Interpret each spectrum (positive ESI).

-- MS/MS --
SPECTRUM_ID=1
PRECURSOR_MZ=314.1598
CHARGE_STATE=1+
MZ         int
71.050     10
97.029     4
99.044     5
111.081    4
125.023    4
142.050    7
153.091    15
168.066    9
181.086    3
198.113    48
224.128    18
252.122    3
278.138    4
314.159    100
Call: Best ion formula, uncertain: C15H24NO6+. (p = 0.68). Retention time: 168 s.
Fragment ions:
314.159 C15H24NO6+ precursor
224.128 C12H18NO3+
198.113 C10H16NO3+
181.086 C10H13O3+
168.066 C8H10NO3+
153.091 C9H13O2+
142.050 C6H8NO3+
125.023 C6H5O3+
111.081 C7H11O+
99.044 C5H7O2+
97.029 C5H5O2+
71.050 C4H7O+

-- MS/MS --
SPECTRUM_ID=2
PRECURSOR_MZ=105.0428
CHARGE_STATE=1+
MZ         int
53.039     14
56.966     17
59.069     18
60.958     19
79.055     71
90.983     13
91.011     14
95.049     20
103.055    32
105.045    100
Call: Small ions: 53.039 C4H5+. Formula: undetermined. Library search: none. Retention time: 173 s.

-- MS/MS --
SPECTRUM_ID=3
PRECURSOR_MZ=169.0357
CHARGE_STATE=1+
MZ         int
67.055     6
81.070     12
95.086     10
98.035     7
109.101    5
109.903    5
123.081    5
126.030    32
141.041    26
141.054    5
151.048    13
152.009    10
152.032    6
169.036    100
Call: Tentatively Uric acid, O=c1[nH]c(=O)c2[nH]c(O)nc2[nH]1 (C5H4N4O3, [M+H]+). (p = 0.56). Retention time: 21 s.
Fragment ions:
169.036 C5H5N4O3+ precursor
141.041 C4H5N4O2+
126.030 C4H4N3O2+
98.035 C3H4N3O+
Structure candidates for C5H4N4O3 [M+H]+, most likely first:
Uric acid, O=c1[nH]c(=O)c2[nH]c(O)nc2[nH]1, p=56%
2,4-dihydro-1H-pyrazolo[4,3-d]pyrimidine-3,5,7-trione, O=c1[nH]c(=O)c2[nH][nH]c(=O)c2[nH]1, p=4%
something else, p=40%

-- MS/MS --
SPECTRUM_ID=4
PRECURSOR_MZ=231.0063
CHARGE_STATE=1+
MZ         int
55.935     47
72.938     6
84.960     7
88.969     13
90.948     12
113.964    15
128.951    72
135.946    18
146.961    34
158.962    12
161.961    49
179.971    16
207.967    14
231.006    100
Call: Reads as inorganic or metal-containing ion. (p = 0.80). Retention time: 172 s.

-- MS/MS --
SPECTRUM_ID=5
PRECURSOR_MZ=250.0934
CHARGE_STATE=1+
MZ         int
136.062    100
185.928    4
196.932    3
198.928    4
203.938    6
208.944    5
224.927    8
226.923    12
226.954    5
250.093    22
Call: Formula: undetermined. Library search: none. Retention time: 46 s.

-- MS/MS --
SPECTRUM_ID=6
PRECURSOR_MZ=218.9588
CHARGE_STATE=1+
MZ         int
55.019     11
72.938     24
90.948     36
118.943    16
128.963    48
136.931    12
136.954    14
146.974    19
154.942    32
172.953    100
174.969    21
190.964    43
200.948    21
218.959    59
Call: Reads as inorganic or metal-containing ion. (p = 0.80). Retention time: 33 s.

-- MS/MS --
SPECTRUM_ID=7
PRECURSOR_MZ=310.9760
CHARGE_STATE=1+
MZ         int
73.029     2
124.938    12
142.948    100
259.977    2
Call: Reads as inorganic or metal-containing ion. (p = 0.65). Retention time: 28 s.

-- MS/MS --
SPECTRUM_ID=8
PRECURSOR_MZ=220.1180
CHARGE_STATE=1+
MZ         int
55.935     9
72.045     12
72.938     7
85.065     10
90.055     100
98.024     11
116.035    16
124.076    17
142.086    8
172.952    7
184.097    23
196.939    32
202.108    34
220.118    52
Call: Likely pantothenic acid, CC(C)(CO)C(O)C(=O)NCCC(=O)O (C9H17NO5, [M+H]+). (p = 0.84). Retention time: 53 s.
Fragment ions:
220.118 C9H18NO5+ precursor
202.108 C9H16NO4+
184.097 C9H14NO3+
142.086 C7H12NO2+
124.076 C7H10NO+
116.035 C4H6NO3+
98.024 C4H4NO2+
90.055 C3H8NO2+
85.065 C5H9O+
72.045 C3H6NO+
Structure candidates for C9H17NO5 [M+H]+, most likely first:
pantothenic acid, CC(C)(CO)C(O)C(=O)NCCC(=O)O, p=84%
something else, p=16%

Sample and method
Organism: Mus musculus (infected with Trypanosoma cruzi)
Mass spectrometer: Q Exactive
Study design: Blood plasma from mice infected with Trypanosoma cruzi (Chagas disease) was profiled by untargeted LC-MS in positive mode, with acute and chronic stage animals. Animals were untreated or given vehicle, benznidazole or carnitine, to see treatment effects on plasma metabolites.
Sample: treatment: vehicle; extract: methanol (100%); material: blood plasma; method: polar C18, positive mode, Q Exactive; latitude and longitude as deposited: 35.19 N, 97.44 W; health: acute Chagas disease
Title: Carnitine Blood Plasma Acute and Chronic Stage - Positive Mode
